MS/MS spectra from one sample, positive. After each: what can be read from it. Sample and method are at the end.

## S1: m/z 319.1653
{"peak_list": [[319.1654,100,"precursor"],[265.1436,8,"C15H21O4+ (loss of C2H2N2)"],[219.1130,21,"C12H15N2O2+ (loss of C5H8O2)"],[203.0821,6,"C11H11N2O2+ (loss of C6H12O2)"],[183.1020,3,"C10H15O3+ (loss of C7H8N2O)"],[175.0869,3,"C10H11N2O+ (loss of C7H12O3)"],[173.1283,3,"C8H17N2O2+ (loss of C9H6O2)"],[160.0758,4,"C10H10NO+ (loss of C7H13NO3)"],[159.1128,6,"C7H15N2O2+ (loss of C10H8O2)"],[150.0586,6],[143.1183,13,"C7H15N2O+ (loss of C10H8O3)"],[132.0295,6,"C4H6NO4+ (loss of C13H17N)"],[119.0606,3,"C7H7N2+"],[111.0806,4,"C7H11O+"],[101.0599,13,"C5H9O2+"],[99.0441,8,"C5H7O2+"],[95.0492,4,"C6H7O+"],[89.0234,4,"C3H5O3+"],[86.0965,11,"C5H12N+"],[84.0809,4,"C5H10N+"],[72.0811,4,"C4H10N+"],[55.0547,4,"C4H7+"]]}
-> Ion C17H23N2O4+, likely [M+H]+ of C17H22N2O4; structure open. A better scan would help confirm this. Confidence 0.73. It comes off at 134 s.

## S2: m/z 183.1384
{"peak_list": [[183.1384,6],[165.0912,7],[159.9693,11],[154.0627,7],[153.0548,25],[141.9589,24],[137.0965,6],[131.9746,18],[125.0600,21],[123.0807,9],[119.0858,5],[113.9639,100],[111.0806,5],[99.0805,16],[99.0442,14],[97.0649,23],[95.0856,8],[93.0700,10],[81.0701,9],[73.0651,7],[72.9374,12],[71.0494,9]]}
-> Composition C11H19O2+; not identified further. A better scan would help confirm this. Some main peaks are unassigned, so the spectrum may be mixed. It comes off at 134 s.

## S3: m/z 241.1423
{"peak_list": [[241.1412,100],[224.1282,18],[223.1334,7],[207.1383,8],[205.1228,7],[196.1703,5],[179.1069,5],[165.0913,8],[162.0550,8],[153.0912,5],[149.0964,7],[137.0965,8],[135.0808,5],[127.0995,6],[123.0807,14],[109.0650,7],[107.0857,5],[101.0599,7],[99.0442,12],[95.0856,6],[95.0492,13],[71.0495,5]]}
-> Fragments with one fitting formula: 165.0913 C10H13O2+, 153.0912 C9H13O2+, 149.0964 C10H13O+, 137.0965 C9H13O+, 135.0808 C9H11O+, 123.0807 C8H11O+, 109.0650 C7H9O+, 107.0857 C8H11+, 101.0599 C5H9O2+, 99.0442 C5H7O2+, 95.0856 C7H11+, 95.0492 C6H7O+, 71.0495 C4H7O+. No formula scored well. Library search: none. It comes off at 135 s.

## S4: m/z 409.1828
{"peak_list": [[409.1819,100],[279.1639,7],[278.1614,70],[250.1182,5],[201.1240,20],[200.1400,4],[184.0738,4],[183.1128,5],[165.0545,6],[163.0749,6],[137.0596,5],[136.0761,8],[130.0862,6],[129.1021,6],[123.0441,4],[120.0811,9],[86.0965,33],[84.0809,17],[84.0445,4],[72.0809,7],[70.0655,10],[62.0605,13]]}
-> Fragments with one fitting formula: 136.0761 C8H10NO+, 130.0862 C6H12NO2+, 129.1021 C6H13N2O+, 123.0441 C7H7O2+, 120.0811 C8H10N+, 86.0965 C5H12N+, 84.0809 C5H10N+, 84.0445 C4H6NO+, 72.0809 C4H10N+, 70.0655 C4H8N+, 62.0605 C2H8NO+. Often a marker: 84.0809 (lysine or pipecolate immonium); isomers are possible. No formula scored well. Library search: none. It comes off at 137 s.

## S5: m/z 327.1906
{"peak_list": [[327.1919,100,"precursor"],[309.1817,16,"C16H25N2O4+ (loss of H2O)"],[229.1547,6,"C11H21N2O3+ (loss of C5H6O2)"],[210.1129,43,"C11H16NO3+ (loss of C5H11NO2)"],[192.1023,16,"C11H14NO2+ (loss of C5H13NO3)"],[185.1653,8,"C10H21N2O+ (loss of C6H6O4)"],[164.1071,10,"C10H14NO+ (loss of C6H13NO4)"],[141.0662,9,"C6H9N2O2+ (loss of C10H18O3)"],[133.0863,17,"C6H13O3+ (loss of C10H14N2O2)"],[123.0805,5,"C8H11O+"],[120.0811,6,"C8H10N+"],[116.0709,21,"C5H10NO2+"],[110.0602,9,"C6H8NO+"],[109.0651,6,"C7H9O+"],[101.0599,11,"C5H9O2+"],[99.0442,9,"C5H7O2+"],[89.0598,31,"C4H9O2+"],[86.0966,15,"C5H12N+"],[84.0810,11,"C5H10N+"],[72.0811,18,"C4H10N+"],[70.0655,21,"C4H8N+"],[55.0548,5,"C4H7+"]]}
-> Ion C16H27N2O5+, likely [M+H]+ of C16H26N2O5; structure open. Confidence 0.70. It comes off at 137 s.

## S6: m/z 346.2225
{"peak_list": [[346.2224,28,"precursor"],[283.1541,32,"C15H23O5+ (loss of C2H9NO)"],[267.1593,79,"C15H23O4+ (loss of C2H9NO2)"],[265.1436,50,"C15H21O4+ (loss of C2H11NO2)"],[249.1486,38,"C15H21O3+ (loss of C2H11NO3)"],[247.1329,21,"C15H19O3+ (loss of C2H13NO3)"],[220.0948,43],[211.0759,100],[209.1174,26],[207.0116,32],[185.0813,36,"C9H13O4+ (loss of C8H19NO2)"],[167.1069,25,"C10H15O2+ (loss of C7H17NO4)"],[121.1012,30,"C9H13+"],[120.0812,41],[116.0708,23],[101.0598,26,"C5H9O2+"],[99.0441,36,"C5H7O2+"],[95.0492,25,"C6H7O+"],[86.0966,66],[84.0809,60],[72.0811,42],[70.0654,46]]}
-> Tentative composition C17H32NO6+. A better scan would help confirm this. Confidence 0.70. It comes off at 140 s.

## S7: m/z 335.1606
{"peak_list": [[335.1604,100,"precursor"],[236.1114,5],[235.1079,33,"C12H15N2O3+ (loss of C5H8O2)"],[189.1027,1],[180.1020,1],[135.0556,4,"C7H7N2O+"],[120.0811,1],[116.0709,1],[101.0599,5,"C5H9O2+"],[86.0965,1],[84.0808,1],[83.0493,2,"C5H7O+"],[81.0337,1],[72.0811,1],[70.0654,1],[59.0496,1],[55.0547,5,"C4H7+"]]}
-> Tentative composition C17H23N2O5+. Another ion of the same compound would help confirm this. Confidence 0.73. It comes off at 140 s.

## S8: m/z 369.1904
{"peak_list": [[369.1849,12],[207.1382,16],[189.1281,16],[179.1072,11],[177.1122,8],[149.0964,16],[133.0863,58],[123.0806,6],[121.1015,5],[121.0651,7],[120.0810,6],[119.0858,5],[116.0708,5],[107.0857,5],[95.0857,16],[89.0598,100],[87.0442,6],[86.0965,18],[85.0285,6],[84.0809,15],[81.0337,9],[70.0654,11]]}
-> Losses from the precursor: C6H10O5 to 207.1382, C6H12O6 to 189.1281. Fragments with one fitting formula: 149.0964 C10H13O+, 133.0863 C6H13O3+, 123.0806 C8H11O+, 121.0651 C8H9O+, 120.0810 C8H10N+, 107.0857 C8H11+, 95.0857 C7H11+, 89.0598 C4H9O2+, 87.0442 C4H7O2+, 86.0965 C5H12N+, 85.0285 C4H5O2+, 84.0809 C5H10N+, 81.0337 C5H5O+, 70.0654 C4H8N+. Often a marker: 133.0863 (polyethylene glycol unit), 89.0598 (polyethylene glycol unit), 86.0965 (leucine or isoleucine immonium); isomers are possible. No formula scored well. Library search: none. It comes off at 142 s.

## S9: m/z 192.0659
{"peak_list": [[192.0659,11,"precursor"],[147.0636,11],[146.0603,100,"C9H8NO+ (loss of CH2O2)"],[133.1014,1]]}
-> [M+H]+ of C10H9NO3; best candidate, uncertain: 5-hydroxyindole-3-acetic acid, O=C(O)Cc1c[nH]c2ccc(O)cc12. Confidence 0.56. It comes off at 142 s.
Possible structures for C10H9NO3 [M+H]+ (probability): 5-hydroxyindole-3-acetic acid, O=C(O)Cc1c[nH]c2ccc(O)cc12 0.56; (2-oxo-2,3-dihydro-1H-indol-3-yl)acetic acid, O=C(O)CC1C(O)=Nc2ccccc21 0.07; not listed 0.37

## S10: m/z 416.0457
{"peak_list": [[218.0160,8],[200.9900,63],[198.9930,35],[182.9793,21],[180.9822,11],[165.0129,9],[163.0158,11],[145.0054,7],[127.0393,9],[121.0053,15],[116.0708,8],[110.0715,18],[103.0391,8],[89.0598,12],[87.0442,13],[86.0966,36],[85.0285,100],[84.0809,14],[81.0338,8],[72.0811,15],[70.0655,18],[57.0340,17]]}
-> Fragments with one fitting formula: 127.0393 C6H7O3+, 116.0708 C5H10NO2+, 110.0715 C5H8N3+, 103.0391 C4H7O3+, 89.0598 C4H9O2+, 87.0442 C4H7O2+, 86.0966 C5H12N+, 85.0285 C4H5O2+, 84.0809 C5H10N+, 81.0338 C5H5O+, 72.0811 C4H10N+, 70.0655 C4H8N+, 57.0340 C3H5O+. Often a marker: 110.0715 (histidine immonium), 86.0966 (leucine or isoleucine immonium), 70.0655 (proline immonium); isomers are possible. No formula scored well. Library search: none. It comes off at 145 s.

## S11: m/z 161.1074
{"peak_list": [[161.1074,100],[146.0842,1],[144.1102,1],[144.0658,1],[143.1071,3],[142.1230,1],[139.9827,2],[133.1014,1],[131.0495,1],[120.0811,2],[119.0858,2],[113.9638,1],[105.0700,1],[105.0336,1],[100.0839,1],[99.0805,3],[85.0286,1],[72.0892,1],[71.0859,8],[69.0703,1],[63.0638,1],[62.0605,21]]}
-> Tentative composition C10H13N2+. Another ion of the same compound would help confirm this. It comes off at 145 s.

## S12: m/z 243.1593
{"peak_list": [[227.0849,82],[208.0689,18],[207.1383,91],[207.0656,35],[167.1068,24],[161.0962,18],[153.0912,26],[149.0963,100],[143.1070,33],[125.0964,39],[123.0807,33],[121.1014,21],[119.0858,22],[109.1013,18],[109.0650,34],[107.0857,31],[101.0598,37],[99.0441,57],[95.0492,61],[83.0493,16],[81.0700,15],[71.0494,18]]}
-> Losses from the precursor: 2 H2O to 207.1383. Fragments with one fitting formula: 143.1070 C8H15O2+, 125.0964 C8H13O+, 123.0807 C8H11O+, 121.1014 C9H13+, 109.1013 C8H13+, 109.0650 C7H9O+, 107.0857 C8H11+, 101.0598 C5H9O2+, 99.0441 C5H7O2+, 95.0492 C6H7O+, 83.0493 C5H7O+, 81.0700 C6H9+, 71.0494 C4H7O+. No formula scored well. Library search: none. It comes off at 146 s.

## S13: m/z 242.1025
{"peak_list": [[225.1488,16],[207.1384,95],[207.0656,100,"C11H11O4+ (loss of H2O + NH3)"],[189.1279,18],[179.0706,23,"C10H11O3+ (loss of CH5NO2)"],[167.1069,27,"C10H15O2+ (loss of CHNO3)"],[153.0912,25,"C9H13O2+ (loss of C2H3NO3)"],[149.0963,92,"C10H13O+ (loss of CH3NO4)"],[143.1070,36,"C8H15O2+ (loss of C3HNO3)"],[137.0966,17,"C9H13O+ (loss of C2H3NO4)"],[125.0964,37,"C8H13O+ (loss of C3H3NO4)"],[123.0807,36,"C8H11O+ (loss of C3H5NO4)"],[121.1015,19,"C9H13+ (loss of C2H3NO5)"],[119.0858,26,"C9H11+ (loss of C2H5NO5)"],[109.1014,20,"C8H13+ (loss of C3H3NO5)"],[109.0650,31,"C7H9O+ (loss of C4H7NO4)"],[107.0857,35,"C8H11+ (loss of C3H5NO5)"],[101.0599,34,"C5H9O2+ (loss of C6H7NO3)"],[99.0442,82,"C5H7O2+ (loss of C6H9NO3)"],[97.0649,18,"C6H9O+ (loss of C5H7NO4)"],[95.0492,49,"C6H7O+ (loss of C5H9NO4)"],[71.0495,20,"C4H7O+ (loss of C7H9NO4)"]]}
-> Ion C11H16NO5+, likely [M+NH4]+ of C11H12O5; structure open. Confidence 0.78. It comes off at 146 s.

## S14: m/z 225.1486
{"peak_list": [[225.1486,25,"precursor"],[207.1493,100],[207.1382,61,"C13H19O2+ (loss of H2O)"],[167.1068,22,"C10H15O2+ (loss of C3H6O)"],[165.1276,32,"C11H17O+ (loss of C2H4O2)"],[161.1325,46,"C12H17+ (loss of CH2O2 + H2O)"],[149.0963,88,"C10H13O+ (loss of C3H8O2)"],[143.1070,32,"C8H15O2+ (loss of C5H6O)"],[139.0757,61,"C8H11O2+ (loss of C5H10O)"],[125.0964,36,"C8H13O+ (loss of C5H8O2)"],[123.0807,91,"C8H11O+ (loss of C5H10O2)"],[121.1014,60,"C9H13+ (loss of C4H8O3)"],[119.0858,53,"C9H11+ (loss of C4H10O3)"],[111.0806,23,"C7H11O+ (loss of C6H10O2)"],[109.0650,33,"C7H9O+ (loss of C6H12O2)"],[107.0857,39,"C8H11+ (loss of C5H10O3)"],[99.0441,75,"C5H7O2+ (loss of C8H14O)"],[97.0649,28,"C6H9O+ (loss of C7H12O2)"],[95.0856,29,"C7H11+ (loss of C6H10O3)"],[95.0492,25,"C6H7O+ (loss of C7H14O2)"],[93.0700,26,"C7H9+ (loss of C6H12O3)"],[71.0494,25,"C4H7O+ (loss of C9H14O2)"]]}
-> Ion C13H21O3+, likely [M+H]+ of C13H20O3; structure open. Confidence 0.83. It comes off at 147 s.

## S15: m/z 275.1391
{"peak_list": [[275.1389,16,"precursor"],[259.1544,12],[257.1284,36,"C15H17N2O2+ (loss of H2O)"],[257.0920,12],[241.1434,28],[241.1072,19],[223.1330,32],[223.0966,37],[205.1227,20,"C13H17O2+ (loss of C2H2N2O)"],[181.0862,26,"C10H13O3+ (loss of C5H6N2)"],[177.0912,15,"C11H13O2+ (loss of C4H6N2O)"],[160.0605,19],[142.0502,14,"C6H8NO3+ (loss of C9H11N)"],[140.0710,84,"C7H10NO2+ (loss of C8H9NO)"],[130.0866,58,"C6H12NO2+ (loss of C9H7NO)"],[130.0654,21,"C9H8N+ (loss of C6H11NO3)"],[114.0552,26,"C5H8NO2+ (loss of C10H11NO)"],[112.0758,100,"C6H10NO+ (loss of C9H9NO2)"],[101.0598,23,"C5H9O2+ (loss of C10H10N2O)"],[99.0441,15,"C5H7O2+ (loss of C10H12N2O)"],[97.0649,15,"C6H9O+ (loss of C9H10N2O2)"],[84.0809,44,"C5H10N+ (loss of C10H9NO3)"]]}
-> Ion C15H19N2O3+, likely [M+H]+ of C15H18N2O3; structure open. A better scan would help confirm this. Confidence 0.78. It comes off at 147 s.

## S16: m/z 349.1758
{"peak_list": [[349.1759,100,"precursor"],[290.1501,8],[249.1236,28,"C13H17N2O3+ (loss of C5H8O2)"],[212.0792,19,"C9H12N2O4+•"],[211.0757,9],[209.1177,17,"C12H17O3+ (loss of C6H8N2O2)"],[194.0817,19,"C10H12NO3+ (loss of C8H13NO2)"],[182.0813,11,"C9H12NO3+ (loss of C9H13NO2)"],[170.0813,12,"C8H12NO3+ (loss of C10H13NO2)"],[166.0867,8,"C9H12NO2+ (loss of C9H13NO3)"],[121.1014,6,"C9H13+"],[120.0810,19,"C8H10N+"],[116.0708,13,"C5H10NO2+"],[109.0649,7,"C7H9O+"],[101.0598,8,"C5H9O2+"],[95.0492,7,"C6H7O+"],[86.0966,18,"C5H12N+"],[84.0809,12,"C5H10N+"],[81.0337,6,"C5H5O+"],[72.0811,6,"C4H10N+"],[70.0654,14,"C4H8N+"],[55.0547,7,"C4H7+"]]}
-> Ion C18H25N2O5+, likely [M+H]+ of C18H24N2O5; structure open. A better scan would help confirm this. Confidence 0.75. It comes off at 148 s.

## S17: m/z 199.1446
{"peak_list": [[199.1447,61,"precursor"],[183.1020,21],[182.1181,26,"C10H16NO2+ (loss of NH3)"],[181.0862,17],[171.1494,43,"C9H19N2O+ (loss of CO)"],[165.0912,28],[154.1228,29,"C9H16NO+ (loss of CH3NO)"],[147.0807,16],[140.0472,22],[137.0965,30,"C9H13O+ (loss of CH6N2O)"],[126.1280,62,"C8H16N+ (loss of C2H3NO2)"],[123.0807,44,"C8H11O+ (loss of C2H8N2O)"],[121.1014,17,"C9H13+ (loss of CH6N2O2)"],[119.0858,36,"C9H11+ (loss of CH8N2O2)"],[107.0856,16,"C8H11+ (loss of C2H8N2O2)"],[100.0758,17,"C5H10NO+ (loss of C5H9NO)"],[99.0441,23,"C5H7O2+ (loss of C5H12N2)"],[97.0649,16,"C6H9O+ (loss of C4H10N2O)"],[95.0856,22,"C7H11+ (loss of C3H8N2O2)"],[95.0492,28,"C6H7O+ (loss of C4H12N2O)"],[93.0699,27,"C7H9+ (loss of C3H10N2O2)"],[72.0811,100,"C4H10N+ (loss of C6H9NO2)"]]}
-> Tentative composition C10H19N2O2+. A better scan would help confirm this. Confidence 0.79. It comes off at 148 s.

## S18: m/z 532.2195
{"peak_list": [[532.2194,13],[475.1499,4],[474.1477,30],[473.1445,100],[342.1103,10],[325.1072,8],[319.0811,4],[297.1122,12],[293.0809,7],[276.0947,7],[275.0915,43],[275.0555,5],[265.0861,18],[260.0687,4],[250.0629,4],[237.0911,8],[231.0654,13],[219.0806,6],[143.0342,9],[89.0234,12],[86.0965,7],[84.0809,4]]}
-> Fragments with one fitting formula: 143.0342 C6H7O4+, 89.0234 C3H5O3+, 86.0965 C5H12N+. Ranked ion formulas (unconfirmed): C27H34NO10+ (score 0.17, explains 89%). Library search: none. It comes off at 149 s.

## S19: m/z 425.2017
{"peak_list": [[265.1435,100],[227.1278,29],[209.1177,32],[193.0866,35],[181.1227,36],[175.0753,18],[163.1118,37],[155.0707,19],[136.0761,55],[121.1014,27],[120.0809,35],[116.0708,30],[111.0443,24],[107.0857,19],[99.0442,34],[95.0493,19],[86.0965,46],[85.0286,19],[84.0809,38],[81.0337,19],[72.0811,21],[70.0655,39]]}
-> Fragments with one fitting formula: 163.1118 C11H15O+, 155.0707 C8H11O3+, 136.0761 C8H10NO+, 121.1014 C9H13+, 120.0809 C8H10N+, 116.0708 C5H10NO2+, 111.0443 C6H7O2+, 107.0857 C8H11+, 99.0442 C5H7O2+, 95.0493 C6H7O+, 86.0965 C5H12N+, 85.0286 C4H5O2+, 84.0809 C5H10N+, 81.0337 C5H5O+, 72.0811 C4H10N+, 70.0655 C4H8N+. Often a marker: 136.0761 (tyrosine immonium), 120.0809 (phenylalanine immonium), 86.0965 (leucine or isoleucine immonium); isomers are possible. No formula scored well. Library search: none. It comes off at 152 s.

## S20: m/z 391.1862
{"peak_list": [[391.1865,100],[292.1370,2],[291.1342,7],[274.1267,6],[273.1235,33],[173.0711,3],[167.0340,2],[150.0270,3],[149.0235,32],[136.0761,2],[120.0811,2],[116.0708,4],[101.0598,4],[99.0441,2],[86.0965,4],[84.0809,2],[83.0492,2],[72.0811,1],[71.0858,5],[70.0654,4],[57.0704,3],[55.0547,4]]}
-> Fragments with one fitting formula: 120.0811 C8H10N+, 116.0708 C5H10NO2+, 101.0598 C5H9O2+, 99.0441 C5H7O2+, 86.0965 C5H12N+, 84.0809 C5H10N+, 83.0492 C5H7O+, 71.0858 C5H11+, 70.0654 C4H8N+, 57.0704 C4H9+, 55.0547 C4H7+. Ranked ion formulas (unconfirmed): C20H27N2O6+ (score 0.30, explains 92%). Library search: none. It comes off at 153 s.

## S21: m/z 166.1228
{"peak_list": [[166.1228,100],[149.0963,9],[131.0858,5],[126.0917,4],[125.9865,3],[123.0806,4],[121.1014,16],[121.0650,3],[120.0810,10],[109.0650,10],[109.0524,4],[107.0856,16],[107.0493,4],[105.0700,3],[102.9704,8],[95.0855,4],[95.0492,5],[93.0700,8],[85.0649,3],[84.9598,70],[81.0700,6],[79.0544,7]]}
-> Composition C10H16NO+; not identified further. It comes off at 154 s.

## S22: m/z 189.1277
{"peak_list": [[189.1279,89,"precursor"],[171.1165,38,"C13H15+ (loss of H2O)"],[170.1177,68],[163.1119,40,"C11H15O+ (loss of C2H2)"],[156.1020,36],[156.0936,16,"C12H12+•"],[147.1172,31,"C11H15+ (loss of C2H2O)"],[147.0807,27,"C10H11O+ (loss of C3H6)"],[145.1015,45,"C11H13+ (loss of C2H4O)"],[139.0952,18],[138.0918,100],[135.1172,18,"C10H15+ (loss of C3H2O)"],[133.1016,56,"C10H13+ (loss of C3H4O)"],[131.0859,43,"C10H11+ (loss of C3H6O)"],[125.0964,20,"C8H13O+ (loss of C5H4)"],[119.0859,34,"C9H11+ (loss of C4H6O)"],[110.0966,50],[110.0602,16],[107.0857,27,"C8H11+ (loss of C5H6O)"],[105.0700,24,"C8H9+ (loss of C5H8O)"],[93.0700,26,"C7H9+ (loss of C6H8O)"],[83.0857,16,"C6H11+ (loss of C7H6O)"]]}
-> Tentative composition C13H17O+. Confidence 0.70. It comes off at 154 s.

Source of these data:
Organism: Homo sapiens
Instrument: Q Exactive
Study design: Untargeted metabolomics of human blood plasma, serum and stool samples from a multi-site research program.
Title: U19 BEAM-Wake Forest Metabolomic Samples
Keywords: Serum, Plasma, Fecal
